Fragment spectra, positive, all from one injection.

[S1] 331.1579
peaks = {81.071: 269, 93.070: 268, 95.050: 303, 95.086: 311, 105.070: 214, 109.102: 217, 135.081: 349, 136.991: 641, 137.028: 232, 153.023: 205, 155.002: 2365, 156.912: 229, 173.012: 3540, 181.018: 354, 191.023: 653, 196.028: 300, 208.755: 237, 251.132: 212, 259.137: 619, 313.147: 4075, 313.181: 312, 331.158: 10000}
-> Precursor loses H2O to 313.147. Low-mass fragments fit 109.102 C8H13+, 105.070 C8H9+, 95.086 C7H11+, 95.050 C6H7O+, 93.070 C7H9+, 81.071 C6H9+. Observed at 358 s.

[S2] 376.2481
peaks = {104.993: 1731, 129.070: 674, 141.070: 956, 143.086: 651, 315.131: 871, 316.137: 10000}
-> Low-mass fragments fit 143.086 C11H11+, 141.070 C11H9+, 129.070 C10H9+. Observed at 363 s.

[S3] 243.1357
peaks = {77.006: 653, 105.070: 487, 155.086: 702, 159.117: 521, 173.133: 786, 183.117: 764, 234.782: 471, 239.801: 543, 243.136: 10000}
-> Ion C14H20NaO2+, likely [M+Na]+ of C14H20O2; structure open. Observed at 364 s.
Assigned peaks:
  m/z 243.136 C14H20NaO2+ precursor
  m/z 183.117 C14H15+ loss of H5NaO2
  m/z 173.133 C13H17+ loss of CH3NaO2
  m/z 159.117 C12H15+ loss of C2H5NaO2
  m/z 155.086 C12H11+ loss of C2H9NaO2
  m/z 105.070 C8H9+
Chance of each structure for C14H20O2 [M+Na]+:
  2-Phenylethyl hexanoate, CCCCCC(=O)OCCc1ccccc1 (28%)
  C=C1CC=CCC2C1CCC2(C)OC(C)=O (6%)
  none of these (66%)

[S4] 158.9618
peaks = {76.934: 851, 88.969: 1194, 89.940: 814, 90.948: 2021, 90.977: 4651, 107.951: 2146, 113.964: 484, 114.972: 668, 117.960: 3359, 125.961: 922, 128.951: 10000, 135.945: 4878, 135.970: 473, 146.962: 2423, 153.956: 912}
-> Likely inorganic or metal-containing ion. Observed at 383 s.

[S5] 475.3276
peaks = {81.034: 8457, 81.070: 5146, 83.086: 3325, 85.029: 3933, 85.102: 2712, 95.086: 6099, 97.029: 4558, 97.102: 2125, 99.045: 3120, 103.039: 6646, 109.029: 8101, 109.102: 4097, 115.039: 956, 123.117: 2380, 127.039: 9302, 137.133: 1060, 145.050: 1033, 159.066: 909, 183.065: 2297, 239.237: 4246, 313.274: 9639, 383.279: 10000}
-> Ion formula probably C25H47O8+. Another ion of the same compound would help confirm this. Observed at 395 s.
Assigned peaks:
  m/z 383.279 C22H39O5+ loss of C3H8O3
  m/z 313.274 C19H37O3+
  m/z 239.237 C16H31O+
  m/z 183.065 C9H11O4+
  m/z 159.066 C7H11O4+
  m/z 145.050 C6H9O4+
  m/z 137.133 C10H17+
  m/z 127.039 C6H7O3+
  m/z 123.117 C9H15+
  m/z 115.039 C5H7O3+
  m/z 109.102 C8H13+
  m/z 109.029 C6H5O2+
  m/z 103.039 C4H7O3+
  m/z 99.045 C5H7O2+
  m/z 97.102 C7H13+
  m/z 97.029 C5H5O2+
  m/z 95.086 C7H11+
  m/z 85.102 C6H13+
  m/z 85.029 C4H5O2+
  m/z 83.086 C6H11+
  m/z 81.070 C6H9+
  m/z 81.034 C5H5O+

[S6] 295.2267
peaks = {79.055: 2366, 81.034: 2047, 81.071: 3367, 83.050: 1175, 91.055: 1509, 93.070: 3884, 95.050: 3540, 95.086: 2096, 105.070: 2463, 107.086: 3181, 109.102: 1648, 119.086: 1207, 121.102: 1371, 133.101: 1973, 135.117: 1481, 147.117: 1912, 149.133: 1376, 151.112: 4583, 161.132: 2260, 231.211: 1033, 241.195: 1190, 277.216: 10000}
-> Tentatively the lipid FA 18:3;O (C18H30O3, [M+H]+). Observed at 395 s.
Assigned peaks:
  m/z 277.216 C18H29O2+ loss of H2O
  m/z 241.195 C18H25+ loss of 3 H2O
  m/z 231.211 C17H27+ loss of CH2O2 + H2O
  m/z 161.132 C12H17+
  m/z 151.112 C10H15O+
  m/z 149.133 C11H17+
  m/z 147.117 C11H15+
  m/z 135.117 C10H15+
  m/z 133.101 C10H13+
  m/z 121.102 C9H13+
  m/z 119.086 C9H11+
  m/z 109.102 C8H13+
  m/z 107.086 C8H11+
  m/z 105.070 C8H9+
  m/z 95.086 C7H11+
  m/z 95.050 C6H7O+
  m/z 93.070 C7H9+
  m/z 91.055 C7H7+
  m/z 83.050 C5H7O+
  m/z 81.071 C6H9+
  m/z 81.034 C5H5O+
  m/z 79.055 C6H7+

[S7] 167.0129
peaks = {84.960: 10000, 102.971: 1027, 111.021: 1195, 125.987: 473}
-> Likely inorganic or metal-containing ion. Observed at 398 s.

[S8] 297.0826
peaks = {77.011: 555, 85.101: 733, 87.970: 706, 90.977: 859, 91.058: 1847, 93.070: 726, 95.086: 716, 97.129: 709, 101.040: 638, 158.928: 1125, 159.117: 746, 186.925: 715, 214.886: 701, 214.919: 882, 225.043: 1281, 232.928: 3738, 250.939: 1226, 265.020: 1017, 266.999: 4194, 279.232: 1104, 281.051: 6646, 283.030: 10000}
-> Likely siloxane background ion. Observed at 402 s.

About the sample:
Species: Stachytarpheta cayennensis
Instrument: Q Exactive
Material: plant
Method: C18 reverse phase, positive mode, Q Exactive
Latitude and longitude as deposited: 21.64 N, 158.07 W
Extract: methanol-water (4:1)
Title: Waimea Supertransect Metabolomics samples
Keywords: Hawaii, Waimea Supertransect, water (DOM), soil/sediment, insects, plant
